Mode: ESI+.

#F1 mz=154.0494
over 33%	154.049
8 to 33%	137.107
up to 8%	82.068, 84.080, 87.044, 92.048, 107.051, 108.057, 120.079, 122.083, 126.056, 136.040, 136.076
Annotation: Tentative composition C7H8NO3+. Retention 0.8 min.

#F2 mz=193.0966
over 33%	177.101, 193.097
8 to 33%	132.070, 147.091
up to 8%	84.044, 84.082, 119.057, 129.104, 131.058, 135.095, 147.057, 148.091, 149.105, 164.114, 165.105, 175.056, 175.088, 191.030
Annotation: C10H13N2O2+; most likely C10H12N2O2 as [M+H]+. No structure assigned. Retention 0.8 min.

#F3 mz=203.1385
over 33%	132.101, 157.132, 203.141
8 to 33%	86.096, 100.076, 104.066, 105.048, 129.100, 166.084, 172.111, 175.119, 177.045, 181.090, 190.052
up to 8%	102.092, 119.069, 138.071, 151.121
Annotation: Formula candidates: C9H19N2O3+ 0.57. The first would be C9H18N2O3 as [M+H]+. Assuming C9H19N2O3+: fragments: 157.132 C8H17N2O+, 132.101 C6H14NO2+, 102.092 C5H12NO+, 100.076 C5H10NO+, 86.096 C5H12N+. Neutral losses: CH2O2 to 157.132. Retention 0.8 min.

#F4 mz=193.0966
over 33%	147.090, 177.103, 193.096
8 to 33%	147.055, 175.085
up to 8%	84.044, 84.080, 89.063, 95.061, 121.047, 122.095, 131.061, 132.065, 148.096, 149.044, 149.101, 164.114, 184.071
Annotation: Tentative composition C10H13N2O2+. Retention 0.8 min.

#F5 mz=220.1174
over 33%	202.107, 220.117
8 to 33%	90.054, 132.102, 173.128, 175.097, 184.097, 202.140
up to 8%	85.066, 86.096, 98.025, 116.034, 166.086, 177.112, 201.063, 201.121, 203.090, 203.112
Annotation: [M+H]+ of C9H17NO5; best candidate, uncertain: pantothenic acid, CC(C)(CO)C(O)C(=O)NCCC(=O)O. Retention 0.8 min.
Candidates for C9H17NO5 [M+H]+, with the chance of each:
pantothenic acid, CC(C)(CO)C(O)C(=O)NCCC(=O)O 58%
3-[(2,4-dihydroxy-4-methylpentanoyl)amino]propanoic acid, CC(C)(O)CC(O)C(=O)NCCC(=O)O 4%
Hyacinthacine c2, OCC1CC(O)C2C(O)C(O)C(CO)N12 4%
not listed 34%
Annotated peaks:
m/z 86.096 C5H12N+
m/z 90.054 C3H8NO2+
m/z 116.034 C4H6NO3+
m/z 132.102 C6H14NO2+ (C3H4O3 lost)
m/z 166.086 C9H12NO2+ (3 H2O lost)
m/z 177.112 C8H17O4+ (HNCO lost)
m/z 184.097 C9H14NO3+ (2 H2O lost)
m/z 202.107 C9H16NO4+ (H2O lost)
m/z 220.117 C9H18NO5+ precursor

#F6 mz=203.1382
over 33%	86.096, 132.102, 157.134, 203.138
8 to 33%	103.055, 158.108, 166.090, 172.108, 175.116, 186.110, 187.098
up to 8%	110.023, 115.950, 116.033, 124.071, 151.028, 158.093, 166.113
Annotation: C9H19N2O3+; most likely C9H18N2O3 as [M+H]+. No structure assigned. Retention 0.8 min.
Candidates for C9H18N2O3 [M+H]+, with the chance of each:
Ala-Ile, CCC(C)C(NC(=O)C(C)N)C(=O)O 20%
H-Beta-Ala-Leu-OH, CC(C)CC(NC(=O)CCN)C(=O)O 17%
Ala-Leu, CC(C)CC(NC(=O)C(C)N)C(=O)O 15%
not listed 48%
Annotated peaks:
m/z 86.096 C5H12N+
m/z 110.023 C5H4NO2+ (C4H15NO lost)
m/z 116.033 C4H6NO3+ (C5H13N lost)
m/z 132.102 C6H14NO2+ (C3H5NO lost)
m/z 157.134 C8H17N2O+ (CH2O2 lost)
m/z 203.138 C9H19N2O3+ precursor

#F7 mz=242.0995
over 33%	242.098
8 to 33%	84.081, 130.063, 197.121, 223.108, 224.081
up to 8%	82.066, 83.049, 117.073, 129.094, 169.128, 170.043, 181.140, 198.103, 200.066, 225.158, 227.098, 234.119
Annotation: The ion is C9H17NNaO5+. This scan alone may not settle the call. Retention 0.8 min.

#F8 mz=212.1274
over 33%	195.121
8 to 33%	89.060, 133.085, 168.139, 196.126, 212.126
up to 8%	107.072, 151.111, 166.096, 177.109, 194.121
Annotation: Tentative composition C11H18NO3+. Another ion of the same compound would help confirm this. Much of the strong signal is not assigned to this ion. Retention 0.8 min.

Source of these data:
Organism or sample type: Homo sapiens
Mass spectrometer: maXis
Study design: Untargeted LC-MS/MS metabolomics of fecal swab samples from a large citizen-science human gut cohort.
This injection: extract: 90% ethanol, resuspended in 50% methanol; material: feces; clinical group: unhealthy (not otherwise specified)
Study: AmericanGut3K dataset
